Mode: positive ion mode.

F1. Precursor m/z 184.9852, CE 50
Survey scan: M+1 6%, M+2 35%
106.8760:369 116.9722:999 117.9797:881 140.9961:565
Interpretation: Reads as inorganic or metal-containing ion. RT 373 s.

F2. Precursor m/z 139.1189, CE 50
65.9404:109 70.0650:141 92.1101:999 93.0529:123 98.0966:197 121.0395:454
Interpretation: No formula scored well. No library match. The spectrum may be mixed. RT 373 s.

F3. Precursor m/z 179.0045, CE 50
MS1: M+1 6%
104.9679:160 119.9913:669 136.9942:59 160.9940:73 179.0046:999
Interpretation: Reads as inorganic or metal-containing ion. This scan alone may not settle the call. RT 374 s.

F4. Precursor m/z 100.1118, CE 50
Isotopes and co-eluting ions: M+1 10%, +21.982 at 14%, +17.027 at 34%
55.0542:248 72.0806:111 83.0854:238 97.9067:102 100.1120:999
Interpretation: Likely formula C6H13N ([M+H]+, ion C6H14N+). Likely class: Organonitrogen compounds. RT 373 s.
Possible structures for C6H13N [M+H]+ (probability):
- Cyclohexylamine, NC1CCCCC1 12%
- 2,2,3,3-tetramethylaziridine, CC1(C)NC1(C)C 4%
- none of these 84%
Annotated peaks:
- m/z 55.0542 C4H7+ (loss of C2H7N)
- m/z 72.0806 C4H10N+ (loss of C2H4)
- m/z 83.0854 C6H11+ (loss of NH3)
- m/z 100.1120 C6H14N+ precursor

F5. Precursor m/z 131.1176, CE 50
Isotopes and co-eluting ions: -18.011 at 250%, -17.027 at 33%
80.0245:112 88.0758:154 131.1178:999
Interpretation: Ion formula C6H15N2O+; adduct and structure open. This scan alone may not settle the call. RT 376 s.
Annotated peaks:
- m/z 88.0758 C4H10NO+ (loss of C2H5N)
- m/z 131.1178 C6H15N2O+ precursor

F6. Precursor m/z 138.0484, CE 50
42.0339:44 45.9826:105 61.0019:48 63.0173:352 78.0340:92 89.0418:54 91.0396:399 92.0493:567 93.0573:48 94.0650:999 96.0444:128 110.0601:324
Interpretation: Mass differences fit C2H5NO2 to 63.0173. No formula scored well. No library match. The spectrum may be mixed. RT 376 s.

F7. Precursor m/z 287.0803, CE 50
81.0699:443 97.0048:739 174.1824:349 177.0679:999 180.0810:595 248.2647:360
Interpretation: Likely formula C9H20O6P2 ([M+H]+, ion C9H21O6P2+). RT 375 s.
Possible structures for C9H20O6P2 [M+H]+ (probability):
- CCC1(COP(C)(=O)OC)COP(C)(=O)OC1 39%
- none of these 61%
Annotated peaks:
- m/z 81.0699 C6H9+
- m/z 97.0048 CH6O3P+
- m/z 177.0679 C7H14O3P+

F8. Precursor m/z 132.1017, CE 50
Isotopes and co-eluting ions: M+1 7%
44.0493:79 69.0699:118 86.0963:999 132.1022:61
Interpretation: [M+H]+ of C6H13NO2; probably Leucine, CC(C)CC(N)C(=O)O or a near isomer. Likely class: Carboxylic acids and derivatives. RT 375 s.
Possible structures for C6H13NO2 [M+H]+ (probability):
- Leucine, CC(C)CC(N)C(=O)O 82%
- none of these 18%
Annotated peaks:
- m/z 44.0493 C2H6N+ (loss of C4H8O2)
- m/z 69.0699 C5H9+ (loss of CH5NO2)
- m/z 86.0963 C5H12N+ (loss of CH2O2)
- m/z 132.1022 C6H14NO2+ precursor

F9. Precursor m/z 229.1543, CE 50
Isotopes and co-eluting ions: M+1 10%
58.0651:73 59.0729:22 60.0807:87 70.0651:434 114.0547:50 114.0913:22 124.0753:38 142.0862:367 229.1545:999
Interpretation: Tentatively Tmap, CC(C(=O)N1CCCC1C(=O)[O-])[N+](C)(C)C (C11H21N2O3, [M]+). Likely class: Carboxylic acids and derivatives. RT 374 s.
Possible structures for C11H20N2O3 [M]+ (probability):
- Tmap, CC(C(=O)N1CCCC1C(=O)[O-])[N+](C)(C)C 70%
- none of these 30%
Annotated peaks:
- m/z 58.0651 C3H8N+
- m/z 60.0807 C3H10N+
- m/z 70.0651 C4H8N+
- m/z 114.0547 C5H8NO2+
- m/z 114.0913 C6H12NO+
- m/z 124.0753 C7H10NO+
- m/z 142.0862 C7H12NO2+ (loss of C4H9NO)
- m/z 229.1545 C11H21N2O3+ precursor

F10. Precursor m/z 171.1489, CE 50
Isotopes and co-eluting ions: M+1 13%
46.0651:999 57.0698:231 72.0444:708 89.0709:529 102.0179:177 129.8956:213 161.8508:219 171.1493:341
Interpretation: [M+H]+ of C9H18N2O, probably 3-Cyclohexyl-1,1-dimethylurea, CN(C)C(=O)NC1CCCCC1. RT 376 s.
Possible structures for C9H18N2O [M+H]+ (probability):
- 3-Cyclohexyl-1,1-dimethylurea, CN(C)C(=O)NC1CCCCC1 87%
- none of these 13%
Annotated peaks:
- m/z 46.0651 C2H8N+
- m/z 57.0698 C4H9+
- m/z 72.0444 C3H6NO+ (loss of C6H13N)
- m/z 89.0709 C3H9N2O+ (loss of C6H10)
- m/z 171.1493 C9H19N2O+ precursor

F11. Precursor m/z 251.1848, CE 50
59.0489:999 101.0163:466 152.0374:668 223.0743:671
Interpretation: Ion formula probably C12H27O5+. This scan alone may not settle the call. The spectrum may be mixed. RT 375 s.

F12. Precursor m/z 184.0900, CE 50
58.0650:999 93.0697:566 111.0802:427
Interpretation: Ion formula probably C8H14N3S+. The spectrum may be mixed. RT 374 s.
Annotated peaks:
- m/z 58.0650 C3H8N+
- m/z 93.0697 C7H9+ (loss of CH5N3S)

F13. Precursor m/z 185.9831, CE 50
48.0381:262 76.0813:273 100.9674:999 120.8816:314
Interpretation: Reads as inorganic or metal-containing ion. RT 374 s.

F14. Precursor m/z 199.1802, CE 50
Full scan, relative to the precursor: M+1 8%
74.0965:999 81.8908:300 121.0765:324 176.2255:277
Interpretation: Likely formula C11H22N2O ([M+H]+, ion C11H23N2O+). Likely class: Organic carbonic acids and derivatives. This scan alone may not settle the call. RT 375 s.
Possible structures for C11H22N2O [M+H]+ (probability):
- 3-cyclohexyl-1,1-diethylurea, CCN(CC)C(=O)NC1CCCCC1 34%
- none of these 66%
Annotated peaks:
- m/z 74.0965 C4H12N+

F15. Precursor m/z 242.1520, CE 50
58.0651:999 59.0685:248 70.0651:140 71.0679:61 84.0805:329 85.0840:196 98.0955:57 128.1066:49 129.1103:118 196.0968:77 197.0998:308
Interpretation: Fragments with one fitting formula: 84.0805 C5H10N+, 70.0651 C4H8N+, 58.0651 C3H8N+. Possible markers: 84.0805 (lysine or pipecolate immonium). No formula scored well. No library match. The spectrum may be mixed. RT 375 s.

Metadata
Sample origin: Homo sapiens (uninfected)
Mass spectrometer: Thermo Orbitrap Exploris 240
Run details: health: uninfected; time: 8 h; dose: 41 µM; material: red blood cells; chromatography: HILIC; Atlantis Premier BEH Z-HILIC (100 x 2.1mm, 1.7um)
Title: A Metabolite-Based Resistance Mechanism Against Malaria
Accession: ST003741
